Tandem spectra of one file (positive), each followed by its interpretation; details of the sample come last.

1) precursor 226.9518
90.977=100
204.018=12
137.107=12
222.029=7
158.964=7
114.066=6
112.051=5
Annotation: Probably not a sample metabolite as such: salt cluster ion, C3HO4F3Na3+. RT 15 s.

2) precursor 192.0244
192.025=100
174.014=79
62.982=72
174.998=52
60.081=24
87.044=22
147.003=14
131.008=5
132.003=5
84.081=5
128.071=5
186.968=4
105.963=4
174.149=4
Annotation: Precursor loses NH3 to 174.998, H2O to 174.014, CH3NO to 147.003, C5H7NO3 to 62.982. Formula: undetermined. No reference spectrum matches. RT 16 s.

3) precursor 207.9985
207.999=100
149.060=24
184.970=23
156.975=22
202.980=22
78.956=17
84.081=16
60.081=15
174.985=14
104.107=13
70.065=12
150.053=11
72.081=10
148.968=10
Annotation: Tentative composition C5H8KNNaO4+. Another ion of the same compound would help confirm this. RT 16 s.

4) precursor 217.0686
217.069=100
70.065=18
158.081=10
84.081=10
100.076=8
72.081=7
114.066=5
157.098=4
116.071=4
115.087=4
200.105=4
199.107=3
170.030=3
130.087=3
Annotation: Low-mass fragments fit 114.066 C4H8N3O+, 70.065 C4H8N+. Formula: undetermined. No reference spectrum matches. RT 17 s.

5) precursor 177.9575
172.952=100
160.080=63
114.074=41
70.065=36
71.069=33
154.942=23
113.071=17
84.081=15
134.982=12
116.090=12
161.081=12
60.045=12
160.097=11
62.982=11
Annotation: Likely inorganic or metal-containing ion. This scan alone may not settle the call. RT 18 s.

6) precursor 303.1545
303.155=100 (C13H23N2O6+ precursor)
213.123=50 (C10H17N2O3+ (loss of C3H6O3))
171.077=41 (C7H11N2O3+ (loss of C6H12O3))
84.081=39 (C5H10N+)
70.065=33 (C4H8N+)
192.025=32
72.081=31 (C4H10N+)
143.118=27 (C7H15N2O+ (loss of C6H8O5))
114.066=26
286.035=13
116.070=13 (C5H10NO2+ (loss of C8H13NO4))
129.102=13 (C6H13N2O+ (loss of C7H10O5))
156.964=13
130.086=13 (C6H12NO2+ (loss of C7H11NO4))
Annotation: Tentative composition C13H23N2O6+. RT 18 s.

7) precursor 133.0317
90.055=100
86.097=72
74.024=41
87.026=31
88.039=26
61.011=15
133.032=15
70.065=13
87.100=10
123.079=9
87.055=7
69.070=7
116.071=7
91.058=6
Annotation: Precursor loses CH2O2 to 87.026. Low-mass fragments fit 87.055 C3H7N2O+, 69.070 C5H9+. Formula: undetermined. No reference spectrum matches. RT 19 s.

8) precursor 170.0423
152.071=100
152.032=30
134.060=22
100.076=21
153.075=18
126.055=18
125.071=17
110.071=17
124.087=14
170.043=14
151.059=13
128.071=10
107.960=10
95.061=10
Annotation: Ion formula C5H9NNaO4+; adduct and structure open. Some main peaks are unassigned, so the spectrum may be mixed. RT 19 s.

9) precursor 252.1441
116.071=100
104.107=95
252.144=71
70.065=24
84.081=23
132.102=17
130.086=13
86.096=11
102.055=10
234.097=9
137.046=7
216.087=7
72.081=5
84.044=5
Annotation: Tentative composition C10H22NO6+. This spectrum alone may not be enough to confirm it. RT 19 s.

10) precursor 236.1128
126.055=100 (C6H8NO2+ (loss of C3H10O4))
138.055=78 (C7H8NO2+ (loss of C2H10O4))
144.066=55 (C6H10NO3+ (loss of C3H8O3))
84.044=36 (C4H6NO+ (loss of C5H12O5))
186.076=31 (C8H12NO4+ (loss of CH6O2))
204.087=21 (C8H14NO5+ (loss of CH4O))
168.066=17 (C8H10NO3+ (loss of CH8O3))
98.060=14 (C5H8NO+ (loss of C4H10O5))
60.045=13 (C2H6NO+ (loss of C7H12O5))
96.044=12 (C5H6NO+ (loss of C4H12O5))
97.028=6 (C5H5O2+ (loss of C4H13NO4))
127.039=5 (C6H7O3+ (loss of C3H11NO3))
Annotation: [M+H]+ of C9H17NO6; probably Methyl 2-acetamido-2-deoxy-glucopyranoside, COC1OC(CO)C(O)C(O)C1NC(C)=O or a near isomer. RT 19 s.
Chance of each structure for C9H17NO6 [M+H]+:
  0.30 Methyl 2-acetamido-2-deoxy-glucopyranoside, COC1OC(CO)C(O)C(O)C1NC(C)=O
  0.04 COC1OC(CO)C(O)C(NC(C)=O)C1O
  0.03 COC1OC(C(O)CO)C(O)C1NC(C)=O
  0.63 other

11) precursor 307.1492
164.082=100
118.086=77 (C5H12NO2+ (loss of C7H11NO5))
72.081=72 (C4H10N+)
122.071=58
84.081=52 (C5H10N+)
144.048=41
130.050=35 (C5H8NO3+ (loss of C7H15NO4))
86.096=30 (C5H12N+)
130.086=18 (C6H12NO2+ (loss of C6H11NO5))
132.102=17 (C6H14NO2+ (loss of C6H9NO5))
159.113=16 (C7H15N2O2+ (loss of C5H8O5))
138.055=15 (C7H8NO2+ (loss of C5H15NO5))
289.140=15 (C12H21N2O6+ (loss of H2O))
116.071=14 (C5H10NO2+ (loss of C7H13NO5))
Annotation: Tentative composition C12H23N2O7+. Another ion of the same compound would help confirm this. RT 20 s.

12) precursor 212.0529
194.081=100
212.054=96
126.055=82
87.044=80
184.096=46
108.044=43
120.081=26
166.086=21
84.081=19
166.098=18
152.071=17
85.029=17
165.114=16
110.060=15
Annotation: Ion formula C7H11NNaO5+; adduct and structure open. Another ion of the same compound would help confirm this. RT 20 s.

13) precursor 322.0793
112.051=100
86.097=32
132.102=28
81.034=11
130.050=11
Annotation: Ranked ion formulas (unconfirmed): C10H17N3O7P+ 0.58. If right, neutral C10H16N3O7P, [M+H]+. If C10H17N3O7P+: assigned ions: 132.102 C6H14NO2+, 130.050 C5H8NO3+, 112.051 C4H6N3O+, 86.097 C5H12N+, 81.034 C5H5O+. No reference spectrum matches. RT 21 s.

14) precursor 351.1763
116.071=100 (C5H10NO2+)
70.065=27 (C4H8N+)
204.087=20 (C8H14NO5+ (loss of C6H13NO3))
86.096=15 (C5H12N+)
84.081=13 (C5H10N+)
126.055=13 (C6H8NO2+)
138.055=13 (C7H8NO2+)
132.102=11 (C6H14NO2+)
186.076=10 (C8H12NO4+ (loss of C6H15NO4))
144.066=9 (C6H10NO3+)
84.044=6 (C4H6NO+)
236.113=6 (C9H18NO6+ (loss of C5H9NO2))
72.081=5 (C4H10N+)
168.066=5 (C8H10NO3+ (loss of C6H17NO5))
Annotation: Likely formula C14H26N2O8 ([M+H]+, ion C14H27N2O8+). This scan alone may not settle the call. RT 21 s.

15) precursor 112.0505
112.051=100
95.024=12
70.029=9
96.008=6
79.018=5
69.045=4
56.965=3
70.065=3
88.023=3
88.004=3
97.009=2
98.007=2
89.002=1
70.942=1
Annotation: Likely formula C4H5N3O ([M+H]+, ion C4H6N3O+). RT 22 s.

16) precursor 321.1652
86.097=100 (C5H12N+)
132.102=93 (C6H14NO2+ (loss of C7H11NO5))
112.051=54
130.050=36 (C5H8NO3+ (loss of C8H17NO4))
190.071=11 (C7H12NO5+ (loss of C6H13NO2))
172.060=10 (C7H10NO4+ (loss of C6H15NO3))
161.028=7
227.050=7
148.060=6 (C5H10NO4+ (loss of C8H15NO3))
81.034=6 (C5H5O+)
84.044=5 (C4H6NO+)
Annotation: Tentative composition C13H25N2O7+. Another ion of the same compound would help confirm this. RT 22 s.

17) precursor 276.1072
138.055=100 (C7H8NO2+ (loss of C4H10O5))
126.055=28 (C6H8NO2+ (loss of C5H10O5))
144.066=22 (C6H10NO3+ (loss of C5H8O4))
131.082=19
168.066=16 (C8H10NO3+ (loss of C3H8O4))
72.081=15 (C4H10N+)
143.118=15
159.077=15
84.045=14 (C4H6NO+ (loss of C7H12O6))
86.097=11 (C5H12N+ (loss of C6H6O7))
86.060=11 (C4H8NO+ (loss of C7H10O6))
113.071=11
118.086=11 (C5H12NO2+ (loss of C6H6O5))
74.060=9 (C3H8NO+)
Annotation: Tentatively N-Acetylmuramic Acid, CC(=O)NC1C(O)OC(CO)C(O)C1OC(C)C(=O)O (C11H19NO8, [M+H-H2O]+). RT 23 s.
Chance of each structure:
  0.69 N-Acetylmuramic Acid, CC(=O)NC1C(O)OC(CO)C(O)C1OC(C)C(=O)O as [M+H-H2O]+
  0.17 CC(O)=NC1C2OCC(O2)C(O)C1OC(C)C(=O)O as [M+H]+
  0.14 other

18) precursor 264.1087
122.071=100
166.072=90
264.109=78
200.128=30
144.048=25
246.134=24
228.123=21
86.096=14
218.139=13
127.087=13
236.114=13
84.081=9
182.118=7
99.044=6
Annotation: Precursor loses CO to 236.114. Low-mass fragments fit 166.072 C6H8N5O+, 127.087 C6H11N2O+, 122.071 C6H8N3+, 99.044 C5H7O2+, 86.096 C5H12N+, 84.081 C5H10N+. Formula: undetermined. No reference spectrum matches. RT 24 s.

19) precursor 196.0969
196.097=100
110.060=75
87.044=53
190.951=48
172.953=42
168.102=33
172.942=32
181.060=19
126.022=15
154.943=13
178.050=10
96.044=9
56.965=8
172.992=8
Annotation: Tentative composition C10H14NO3+. RT 24 s.

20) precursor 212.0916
212.092=100 (C10H14NO4+ precursor)
126.055=53 (C6H8NO2+ (loss of C4H6O2))
194.081=41 (C10H12NO3+ (loss of H2O))
87.044=41 (C4H7O2+ (loss of C6H7NO2))
152.070=33 (C8H10NO2+ (loss of C2H4O2))
113.964=22
84.081=21 (C5H10N+ (loss of C5H4O4))
166.098=20
184.096=16 (C9H14NO3+ (loss of CO))
120.081=15 (C8H10N+ (loss of C2H4O4))
81.034=14 (C5H5O+ (loss of C5H9NO3))
84.044=12 (C4H6NO+ (loss of C6H8O3))
166.087=12 (C9H12NO2+ (loss of CH2O2))
70.065=12 (C4H8N+ (loss of C6H6O4))
Annotation: Likely formula C10H13NO4 ([M+H]+, ion C10H14NO4+). RT 25 s.

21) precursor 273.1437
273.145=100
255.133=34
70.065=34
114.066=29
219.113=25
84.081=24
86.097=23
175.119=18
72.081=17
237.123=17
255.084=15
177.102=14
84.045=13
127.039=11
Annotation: Precursor loses H2O to 255.133, 2 H2O to 237.123, 3 H2O to 219.113, C8H13NO5 to 70.065. Low-mass fragments fit 127.039 C6H7O3+, 114.066 C4H8N3O+, 86.097 C5H12N+, 84.081 C5H10N+, 84.045 C4H6NO+, 72.081 C4H10N+, 70.065 C4H8N+. Formula: undetermined. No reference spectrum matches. RT 25 s.

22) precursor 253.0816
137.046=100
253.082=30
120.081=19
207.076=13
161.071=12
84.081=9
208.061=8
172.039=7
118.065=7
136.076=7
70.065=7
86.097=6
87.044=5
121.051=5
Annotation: Tentative composition C11H13N2O5+. RT 25 s.

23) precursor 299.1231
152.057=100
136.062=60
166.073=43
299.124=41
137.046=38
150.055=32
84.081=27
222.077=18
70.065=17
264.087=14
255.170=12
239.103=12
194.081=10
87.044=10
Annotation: Ion formula C13H19N2O6+; adduct and structure open. This scan alone may not settle the call. RT 26 s.

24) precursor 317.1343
86.097=100 (C5H12N+)
157.134=47 (C8H17N2O+ (loss of C5H4O6))
147.077=45 (C5H11N2O3+ (loss of C8H10O4))
72.081=43 (C4H10N+)
180.066=33 (C9H10NO3+ (loss of C4H11NO4))
130.050=33 (C5H8NO3+ (loss of C8H13NO4))
70.065=32 (C4H8N+)
222.076=31 (C11H12NO4+ (loss of C2H9NO3))
239.103=31 (C11H15N2O4+ (loss of C2H6O3))
143.118=28 (C7H15N2O+ (loss of C6H6O6))
84.081=27 (C5H10N+)
84.045=20 (C4H6NO+)
102.091=20 (C5H12NO+)
97.076=16 (C5H9N2+)
Annotation: Tentative composition C13H21N2O7+. Another ion of the same compound would help confirm this. RT 26 s.

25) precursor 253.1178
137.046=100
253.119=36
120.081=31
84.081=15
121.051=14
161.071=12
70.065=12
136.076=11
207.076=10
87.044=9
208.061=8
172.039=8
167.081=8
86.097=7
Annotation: Tentative composition C12H17N2O4+. RT 27 s.

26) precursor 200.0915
182.081=100 (C9H12NO3+ (loss of H2O))
200.091=56 (C9H14NO4+ precursor)
140.071=54 (C7H10NO2+ (loss of C2H4O2))
128.951=46
154.086=40 (C8H12NO2+ (loss of CH2O2))
136.076=36 (C8H10NO+ (loss of CH2O2 + H2O))
146.961=34
130.086=28 (C6H12NO2+ (loss of C3H2O2))
84.081=27 (C5H10N+ (loss of C4H4O4))
70.065=26 (C4H8N+ (loss of C5H6O4))
122.060=26 (C7H8NO+ (loss of C2H6O3))
86.097=23 (C5H12N+ (loss of C4H2O4))
128.107=23 (C7H14NO+ (loss of C2O3))
128.071=19 (C6H10NO2+ (loss of C3H4O2))
Annotation: Likely formula C9H13NO4 ([M+H]+, ion C9H14NO4+). RT 28 s.

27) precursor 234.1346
113.964=100
72.081=82 (C4H10N+ (loss of C6H10O5))
134.081=57 (C5H12NO3+ (loss of C5H8O2))
131.974=47
116.071=22 (C5H10NO2+ (loss of C5H10O3))
84.081=20 (C5H10N+ (loss of C5H10O5))
188.128=16 (C9H18NO3+ (loss of CH2O2))
132.011=15
70.066=15 (C4H8N+ (loss of C6H12O5))
86.097=14 (C5H12N+ (loss of C5H8O5))
211.932=13
193.930=12
74.060=12 (C3H8NO+ (loss of C7H12O4))
88.039=12 (C3H6NO2+ (loss of C7H14O3))
Annotation: Likely formula C10H19NO5 ([M+H]+, ion C10H20NO5+). This scan alone may not settle the call. RT 29 s.

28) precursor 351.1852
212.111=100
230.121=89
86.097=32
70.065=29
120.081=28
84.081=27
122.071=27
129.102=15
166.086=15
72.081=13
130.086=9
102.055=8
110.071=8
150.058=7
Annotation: Low-mass fragments fit 130.086 C6H12NO2+, 129.102 C6H13N2O+, 122.071 C6H8N3+, 120.081 C8H10N+, 110.071 C5H8N3+, 102.055 C4H8NO2+, 86.097 C5H12N+, 84.081 C5H10N+, 72.081 C4H10N+, 70.065 C4H8N+. Ranked ion formulas (unconfirmed): C17H27N4O2S+ 0.37. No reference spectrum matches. RT 29 s.

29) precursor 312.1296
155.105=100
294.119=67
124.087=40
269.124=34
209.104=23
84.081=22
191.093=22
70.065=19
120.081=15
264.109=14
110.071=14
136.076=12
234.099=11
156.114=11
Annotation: Precursor loses H2O to 294.119, HNCO to 269.124. Ranked ion formulas (unconfirmed): C12H18N5O5+ 0.72. If right, neutral C12H17N5O5, [M+H]+. If C12H18N5O5+: assigned ions: 294.119 C12H16N5O4+, 269.124 C11H17N4O4+, 264.109 C11H14N5O3+, 234.099 C10H12N5O2+, 209.104 C9H13N4O2+, 191.093 C9H11N4O+, 156.114 C7H14N3O+, 136.076 C8H10NO+, 124.087 C6H10N3+, 120.081 C8H10N+, 110.071 C5H8N3+, 84.081 C5H10N+, 70.065 C4H8N+. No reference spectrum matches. RT 30 s.
